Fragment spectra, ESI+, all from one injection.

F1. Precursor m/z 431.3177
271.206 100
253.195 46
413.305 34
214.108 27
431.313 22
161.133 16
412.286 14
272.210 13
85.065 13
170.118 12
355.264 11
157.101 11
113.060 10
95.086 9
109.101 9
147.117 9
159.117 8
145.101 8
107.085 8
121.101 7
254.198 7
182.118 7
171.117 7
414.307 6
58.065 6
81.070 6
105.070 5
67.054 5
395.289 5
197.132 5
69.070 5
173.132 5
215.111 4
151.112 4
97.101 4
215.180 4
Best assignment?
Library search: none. Formula: undetermined. Small ions: 170.118 C9H16NO2+, 161.133 C12H17+, 157.101 C12H13+, 147.117 C11H15+, 113.060 C6H9O2+, 109.101 C8H13+, 95.086 C7H11+, 85.065 C5H9O+. Eluted at 0.2 min.

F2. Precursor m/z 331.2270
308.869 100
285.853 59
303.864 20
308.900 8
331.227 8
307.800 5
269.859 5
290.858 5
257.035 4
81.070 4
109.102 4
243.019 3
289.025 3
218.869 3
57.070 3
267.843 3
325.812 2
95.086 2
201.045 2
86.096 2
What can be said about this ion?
Composition C21H31O3+; not identified further. A better scan would help confirm this. Much of the strong signal is not assigned to this ion. Eluted at 0.2 min.

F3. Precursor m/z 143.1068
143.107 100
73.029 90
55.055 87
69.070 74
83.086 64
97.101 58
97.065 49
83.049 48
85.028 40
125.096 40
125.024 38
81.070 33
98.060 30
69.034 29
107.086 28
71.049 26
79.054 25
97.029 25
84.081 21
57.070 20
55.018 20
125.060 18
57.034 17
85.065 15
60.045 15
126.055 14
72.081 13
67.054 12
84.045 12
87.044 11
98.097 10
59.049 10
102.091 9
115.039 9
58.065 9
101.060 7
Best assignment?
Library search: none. Formula: undetermined. Losses from the precursor: H2O to 125.096, CH2O2 to 97.101, C2H6O to 97.065, C2H4O2 to 83.086. Small ions: 97.101 C7H13+, 97.065 C6H9O+, 85.028 C4H5O2+, 83.086 C6H11+, 83.049 C5H7O+, 73.029 C3H5O2+, 69.070 C5H9+, 55.055 C4H7+. Eluted at 0.1 min.

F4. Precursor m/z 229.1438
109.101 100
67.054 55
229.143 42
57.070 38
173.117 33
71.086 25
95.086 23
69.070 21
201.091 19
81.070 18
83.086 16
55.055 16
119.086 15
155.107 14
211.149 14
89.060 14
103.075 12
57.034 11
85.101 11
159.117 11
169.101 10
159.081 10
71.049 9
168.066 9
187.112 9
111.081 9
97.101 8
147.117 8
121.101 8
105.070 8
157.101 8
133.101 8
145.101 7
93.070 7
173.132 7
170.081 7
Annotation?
Main product ions: 173.117 C9H17O3+, 109.101 C8H13+, 95.086 C7H11+, 71.086 C5H11+, 67.054 C5H7+, 57.070 C4H9+. Likely formula C12H20O4 ([M+H]+, ion C12H21O4+). Eluted at 0.2 min.

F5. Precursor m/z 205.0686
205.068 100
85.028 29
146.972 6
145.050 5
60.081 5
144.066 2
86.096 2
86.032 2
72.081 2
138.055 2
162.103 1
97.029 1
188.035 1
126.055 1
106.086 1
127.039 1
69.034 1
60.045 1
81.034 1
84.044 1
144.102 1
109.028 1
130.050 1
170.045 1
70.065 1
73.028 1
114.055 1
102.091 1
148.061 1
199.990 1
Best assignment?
Peaks explained: 145.050 C6H9O4+, 85.028 C4H5O2+. Likely Mannitol, OCC(O)C(O)C(O)C(O)CO or a close isomer (C6H14O6, [M+Na]+). Class: Organooxygen compounds. Eluted at 0.2 min.
Structure candidates for C6H14O6 [M+Na]+, most likely first: Mannitol, OCC(O)C(O)C(O)C(O)CO 0.89; none of these 0.11

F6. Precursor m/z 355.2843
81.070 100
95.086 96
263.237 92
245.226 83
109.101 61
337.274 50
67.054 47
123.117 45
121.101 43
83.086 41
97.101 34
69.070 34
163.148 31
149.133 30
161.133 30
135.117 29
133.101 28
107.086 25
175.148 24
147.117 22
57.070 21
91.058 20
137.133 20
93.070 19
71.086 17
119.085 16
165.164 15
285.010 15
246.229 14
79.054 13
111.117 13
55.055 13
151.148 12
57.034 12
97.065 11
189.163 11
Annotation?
Fragment formulas: 263.237 C18H31O+, 245.226 C18H29+, 95.086 C7H11+, 81.070 C6H9+. Likely formula C21H38O4 ([M+H]+, ion C21H39O4+). Eluted at 0.1 min.

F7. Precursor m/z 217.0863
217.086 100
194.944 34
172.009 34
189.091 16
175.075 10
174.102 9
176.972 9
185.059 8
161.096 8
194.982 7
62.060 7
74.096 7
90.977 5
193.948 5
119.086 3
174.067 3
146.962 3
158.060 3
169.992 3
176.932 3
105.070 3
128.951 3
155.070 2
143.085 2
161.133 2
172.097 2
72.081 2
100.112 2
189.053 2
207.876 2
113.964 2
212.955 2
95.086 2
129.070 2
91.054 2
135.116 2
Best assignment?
Composition C13H13O3+; not identified further. A better scan would help confirm this. Eluted at 0.2 min.

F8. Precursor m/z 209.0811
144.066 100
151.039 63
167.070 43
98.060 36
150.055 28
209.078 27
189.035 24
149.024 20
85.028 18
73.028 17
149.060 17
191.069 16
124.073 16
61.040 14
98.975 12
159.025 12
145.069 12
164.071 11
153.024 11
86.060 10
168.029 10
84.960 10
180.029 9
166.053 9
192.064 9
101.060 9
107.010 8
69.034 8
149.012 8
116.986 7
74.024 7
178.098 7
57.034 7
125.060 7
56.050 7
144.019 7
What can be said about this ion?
Best ion formula, uncertain: C11H13O4+. A better scan would help confirm this. Much of the strong signal is not assigned to this ion. Eluted at 0.2 min.

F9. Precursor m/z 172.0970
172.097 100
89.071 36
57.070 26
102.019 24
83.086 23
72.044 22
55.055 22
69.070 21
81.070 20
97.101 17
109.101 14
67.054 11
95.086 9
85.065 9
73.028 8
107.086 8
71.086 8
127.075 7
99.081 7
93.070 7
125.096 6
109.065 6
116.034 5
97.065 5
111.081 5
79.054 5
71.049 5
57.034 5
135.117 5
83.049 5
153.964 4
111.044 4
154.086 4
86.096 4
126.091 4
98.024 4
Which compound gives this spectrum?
Fragment formulas: 102.019 C3H4NO3+, 57.070 C4H9+. Likely formula C8H13NO3 ([M+H]+, ion C8H14NO3+). Eluted at 0.2 min.

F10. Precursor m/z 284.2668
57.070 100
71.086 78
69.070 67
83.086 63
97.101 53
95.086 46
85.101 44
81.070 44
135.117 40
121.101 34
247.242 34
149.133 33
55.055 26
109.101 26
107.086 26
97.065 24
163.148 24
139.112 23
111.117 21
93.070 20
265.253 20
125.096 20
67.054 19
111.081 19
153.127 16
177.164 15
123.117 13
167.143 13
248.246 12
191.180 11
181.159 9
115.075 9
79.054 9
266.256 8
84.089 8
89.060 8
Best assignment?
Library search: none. Formula: undetermined. Small ions: 83.086 C6H11+, 81.070 C6H9+, 79.054 C6H7+, 71.086 C5H11+, 69.070 C5H9+, 67.054 C5H7+, 57.070 C4H9+, 55.055 C4H7+. Eluted at 0.1 min.

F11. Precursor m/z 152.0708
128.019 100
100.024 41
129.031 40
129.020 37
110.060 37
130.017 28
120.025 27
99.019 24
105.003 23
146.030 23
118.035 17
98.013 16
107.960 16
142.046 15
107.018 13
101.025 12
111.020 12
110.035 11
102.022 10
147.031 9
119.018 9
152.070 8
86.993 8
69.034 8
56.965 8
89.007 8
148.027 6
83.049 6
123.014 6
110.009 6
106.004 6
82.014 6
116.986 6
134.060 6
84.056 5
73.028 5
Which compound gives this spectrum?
Fragments: 134.060 C8H8NO+, 110.060 C6H8NO+, 83.049 C5H7O+, 73.028 C3H5O2+, 69.034 C4H5O+. Likely formula C8H9NO2 ([M+H]+, ion C8H10NO2+). Much of the strong signal is not assigned to this ion. Eluted at 0.2 min.

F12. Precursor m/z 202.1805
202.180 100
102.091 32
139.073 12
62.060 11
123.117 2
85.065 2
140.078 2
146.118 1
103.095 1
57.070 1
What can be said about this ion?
Peaks explained: 123.117 C9H15+, 102.091 C5H12NO+, 85.065 C5H9O+, 62.060 C2H8NO+. Likely 4-Hydroxy-1-(2-hydroxyethyl)-2,2,6,6-tetramethylpiperidine, CC1(C)CC(O)CC(C)(C)N1CCO (C11H23NO2, [M+H]+). Class: Piperidines. Eluted at 0.3 min.
Structure candidates for C11H23NO2 [M+H]+, most likely first: 4-Hydroxy-1-(2-hydroxyethyl)-2,2,6,6-tetramethylpiperidine, CC1(C)CC(O)CC(C)(C)N1CCO 0.77; 1-(2-hydroxyethyl)-2,2,5,6-tetramethylpiperidin-4-ol, CC1C(O)CC(C)(C)N(CCO)C1C 0.04; 1-(2-hydroxyethyl)-2,2,5,5-tetramethylpiperidin-4-ol, CC1(C)CN(CCO)C(C)(C)CC1O 0.04; none of these 0.15

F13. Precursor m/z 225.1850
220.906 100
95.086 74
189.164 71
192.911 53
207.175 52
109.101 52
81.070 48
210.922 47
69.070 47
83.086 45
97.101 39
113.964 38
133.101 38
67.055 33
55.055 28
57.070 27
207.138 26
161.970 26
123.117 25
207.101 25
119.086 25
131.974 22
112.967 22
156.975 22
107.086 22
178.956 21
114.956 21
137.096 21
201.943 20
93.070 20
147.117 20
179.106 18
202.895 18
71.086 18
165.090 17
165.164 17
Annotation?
Assigned ions: 207.175 C14H23O+, 189.164 C14H21+, 95.086 C7H11+. Composition C14H25O2+; not identified further. Eluted at 0.2 min.

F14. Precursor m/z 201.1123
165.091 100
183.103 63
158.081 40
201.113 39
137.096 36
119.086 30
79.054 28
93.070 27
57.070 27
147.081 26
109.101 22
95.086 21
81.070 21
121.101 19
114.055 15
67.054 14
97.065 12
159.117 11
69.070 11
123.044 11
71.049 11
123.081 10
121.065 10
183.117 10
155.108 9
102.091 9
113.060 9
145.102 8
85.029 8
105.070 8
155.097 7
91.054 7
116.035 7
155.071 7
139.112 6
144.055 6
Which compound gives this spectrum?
Likely formula C10H16O4 ([M+H]+, ion C10H17O4+). Eluted at 0.1 min.

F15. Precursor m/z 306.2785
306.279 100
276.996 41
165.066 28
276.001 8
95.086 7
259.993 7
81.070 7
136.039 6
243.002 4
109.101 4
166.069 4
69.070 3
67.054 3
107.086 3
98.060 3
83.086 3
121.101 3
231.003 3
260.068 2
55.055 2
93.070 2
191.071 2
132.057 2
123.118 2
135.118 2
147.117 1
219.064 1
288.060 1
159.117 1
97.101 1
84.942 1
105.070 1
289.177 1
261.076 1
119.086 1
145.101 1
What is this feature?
Assigned ions: 95.086 C7H11+, 81.070 C6H9+. Best ion formula, uncertain: C20H36NO+. Eluted at 0.2 min.

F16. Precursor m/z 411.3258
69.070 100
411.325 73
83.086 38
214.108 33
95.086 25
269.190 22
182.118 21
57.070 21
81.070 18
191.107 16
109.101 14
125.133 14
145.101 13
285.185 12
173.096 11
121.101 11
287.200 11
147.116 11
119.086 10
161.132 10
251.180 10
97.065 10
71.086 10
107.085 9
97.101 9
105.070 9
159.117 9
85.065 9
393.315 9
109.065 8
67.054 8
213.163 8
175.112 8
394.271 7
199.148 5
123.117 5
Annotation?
Peaks explained: 269.190 C19H25O+, 95.086 C7H11+, 83.086 C6H11+, 69.070 C5H9+. Likely formula C28H42O2 ([M+H]+, ion C28H43O2+). Class: Steroids and steroid derivatives. Eluted at 0.2 min.
Structure candidates for C28H42O2 [M+H]+, most likely first: cyathisterone, CC(C)C(C)C=CC(C)C1CCC2C3=CC(=O)C4CC(=O)CCC4(C)C3CCC21C 0.08; CC(C)C(C)C=CC(C)C1CCC2C3=CC=C4CC(O)CCC4(C)C3C(=O)CC21C 0.04; none of these 0.88

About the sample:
Organism or sample type: Alternaria
Mass spectrometer: Q Exactive
Study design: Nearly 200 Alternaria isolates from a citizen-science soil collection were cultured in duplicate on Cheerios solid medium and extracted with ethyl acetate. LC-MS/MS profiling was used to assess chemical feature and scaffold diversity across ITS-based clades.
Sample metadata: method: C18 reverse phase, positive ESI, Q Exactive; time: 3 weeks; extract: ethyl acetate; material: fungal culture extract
Dataset: Chemical and Genetic Fungal Diversity
Accession: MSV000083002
